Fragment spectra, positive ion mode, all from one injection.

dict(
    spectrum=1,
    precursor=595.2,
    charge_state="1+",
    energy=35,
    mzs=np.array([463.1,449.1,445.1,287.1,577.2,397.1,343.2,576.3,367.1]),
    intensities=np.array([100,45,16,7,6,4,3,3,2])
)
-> Best ion formula, uncertain: C27H31O15+. This spectrum alone may not be enough to confirm it. (p = 0.84). It comes off at 2537 s.

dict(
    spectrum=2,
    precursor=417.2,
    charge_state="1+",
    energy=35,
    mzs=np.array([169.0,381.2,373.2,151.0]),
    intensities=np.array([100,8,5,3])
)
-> Best ion formula, uncertain: C19H29O10+. This spectrum alone may not be enough to confirm it. (p = 0.60). It comes off at 2645 s.

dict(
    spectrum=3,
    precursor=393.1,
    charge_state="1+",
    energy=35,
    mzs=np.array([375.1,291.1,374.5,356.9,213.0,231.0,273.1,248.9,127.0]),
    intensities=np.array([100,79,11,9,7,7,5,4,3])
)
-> Best ion formula, uncertain: C15H21O12+. This spectrum alone may not be enough to confirm it. It comes off at 2649 s.

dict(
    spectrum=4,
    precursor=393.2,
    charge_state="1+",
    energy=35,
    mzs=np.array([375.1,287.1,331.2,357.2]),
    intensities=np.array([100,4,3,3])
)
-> Best ion formula, uncertain: C21H29O7+. This spectrum alone may not be enough to confirm it. It comes off at 2609 s.

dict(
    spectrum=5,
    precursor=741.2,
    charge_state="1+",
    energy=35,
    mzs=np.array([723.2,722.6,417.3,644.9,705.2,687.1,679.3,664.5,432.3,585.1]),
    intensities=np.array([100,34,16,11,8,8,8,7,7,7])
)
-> Best ion formula, uncertain: C33H41O19+. This spectrum alone may not be enough to confirm it. It comes off at 2501 s.

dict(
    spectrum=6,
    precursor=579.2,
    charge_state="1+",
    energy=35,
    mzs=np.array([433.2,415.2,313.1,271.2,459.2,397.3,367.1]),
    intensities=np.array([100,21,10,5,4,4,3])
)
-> Best ion formula, uncertain: C27H31O14+. This spectrum alone may not be enough to confirm it. It comes off at 2576 s.

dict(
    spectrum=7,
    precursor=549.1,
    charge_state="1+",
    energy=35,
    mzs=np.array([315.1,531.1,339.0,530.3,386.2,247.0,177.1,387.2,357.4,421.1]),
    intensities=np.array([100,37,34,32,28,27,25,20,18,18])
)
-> Best ion formula, uncertain: C25H25O14+. This spectrum alone may not be enough to confirm it. It comes off at 2526 s.

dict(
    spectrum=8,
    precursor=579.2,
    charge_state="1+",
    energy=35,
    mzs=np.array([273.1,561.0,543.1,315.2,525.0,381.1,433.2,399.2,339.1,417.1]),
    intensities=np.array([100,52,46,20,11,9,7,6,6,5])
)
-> Best ion formula, uncertain: C27H31O14+. This spectrum alone may not be enough to confirm it. It comes off at 2500 s.

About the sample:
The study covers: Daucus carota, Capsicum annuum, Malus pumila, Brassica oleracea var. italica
Acquired on: LTQ-FT (Thermo Fisher Scientific)
Sample metadata: isolate: KDRI2022_SE62_KP011; tissue: peeled fruit; organism: Citrus sinensis
Study: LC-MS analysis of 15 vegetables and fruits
